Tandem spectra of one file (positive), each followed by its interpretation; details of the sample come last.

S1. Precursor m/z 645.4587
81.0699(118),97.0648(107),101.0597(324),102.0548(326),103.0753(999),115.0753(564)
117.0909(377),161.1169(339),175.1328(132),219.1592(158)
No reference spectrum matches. Ranked ion formulas (unconfirmed): C34H66N2O7P+, score 0.10. Low-mass fragments fit 161.1169 C8H17O3+, 117.0909 C6H13O2+, 115.0753 C6H11O2+, 103.0753 C5H11O2+, 102.0548 C4H8NO2+, 101.0597 C5H9O2+, 97.0648 C6H9O+, 81.0699 C6H9+. Observed at 4.7 min.

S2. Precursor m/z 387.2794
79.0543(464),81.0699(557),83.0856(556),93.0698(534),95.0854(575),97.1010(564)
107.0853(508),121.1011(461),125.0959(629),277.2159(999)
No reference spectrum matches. No formula scored well. Low-mass fragments fit 125.0959 C8H13O+, 121.1011 C9H13+, 107.0853 C8H11+, 97.1010 C7H13+, 95.0854 C7H11+, 93.0698 C7H9+, 83.0856 C6H11+, 81.0699 C6H9+, 79.0543 C6H7+. Observed at 4.5 min.

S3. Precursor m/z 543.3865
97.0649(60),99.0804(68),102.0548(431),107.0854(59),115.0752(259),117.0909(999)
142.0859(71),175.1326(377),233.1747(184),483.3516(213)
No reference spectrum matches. No formula scored well. Low-mass fragments fit 142.0859 C7H12NO2+, 117.0909 C6H13O2+, 115.0752 C6H11O2+, 107.0854 C8H11+, 102.0548 C4H8NO2+, 99.0804 C6H11O+, 97.0649 C6H9O+. Observed at 4.4 min.

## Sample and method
Species named by the depositors: Homo sapiens
Acquired on: Q Exactive
Preparation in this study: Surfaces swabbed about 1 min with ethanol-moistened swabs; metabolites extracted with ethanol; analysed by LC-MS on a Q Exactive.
Setting: house
Material: surface swab
Extract: ethanol
Dataset: Homechem LCMS data
Keywords: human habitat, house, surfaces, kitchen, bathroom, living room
